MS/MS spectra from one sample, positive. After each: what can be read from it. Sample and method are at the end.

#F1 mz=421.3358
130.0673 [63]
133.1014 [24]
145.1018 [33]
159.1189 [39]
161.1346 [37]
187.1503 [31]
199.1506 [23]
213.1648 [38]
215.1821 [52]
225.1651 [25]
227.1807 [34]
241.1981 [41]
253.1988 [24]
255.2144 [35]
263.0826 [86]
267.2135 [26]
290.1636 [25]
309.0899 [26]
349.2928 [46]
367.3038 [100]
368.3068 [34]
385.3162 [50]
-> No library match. No formula scored well. Precursor loses 2 H2O to 385.3162, 3 H2O to 367.3038. Fragments with one fitting formula: 145.1018 C11H13+, 133.1014 C10H13+. RT = 7.5 min

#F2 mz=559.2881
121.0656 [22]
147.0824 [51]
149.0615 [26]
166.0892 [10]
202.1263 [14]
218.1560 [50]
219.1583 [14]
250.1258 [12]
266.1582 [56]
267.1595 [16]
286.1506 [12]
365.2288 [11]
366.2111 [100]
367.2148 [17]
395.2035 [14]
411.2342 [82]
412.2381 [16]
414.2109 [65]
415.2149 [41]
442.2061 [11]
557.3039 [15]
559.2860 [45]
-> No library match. No formula scored well. Fragments with one fitting formula: 121.0656 C8H9O+. RT = 7.6 min

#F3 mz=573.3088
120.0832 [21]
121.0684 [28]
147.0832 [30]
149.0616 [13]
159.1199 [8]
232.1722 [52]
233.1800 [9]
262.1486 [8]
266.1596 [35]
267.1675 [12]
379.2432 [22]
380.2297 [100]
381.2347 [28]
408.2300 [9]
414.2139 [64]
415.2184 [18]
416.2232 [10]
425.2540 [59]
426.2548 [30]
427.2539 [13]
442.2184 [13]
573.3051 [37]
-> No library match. No formula scored well. Precursor loses C6H10O4 to 427.2539. RT = 8.0 min

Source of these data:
Organisms in the study include: Homo sapiens, Rattus norvegicus
Acquired on: maXis
Preparation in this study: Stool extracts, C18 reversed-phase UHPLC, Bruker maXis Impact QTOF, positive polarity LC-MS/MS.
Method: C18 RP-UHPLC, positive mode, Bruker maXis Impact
Material: stool
Study: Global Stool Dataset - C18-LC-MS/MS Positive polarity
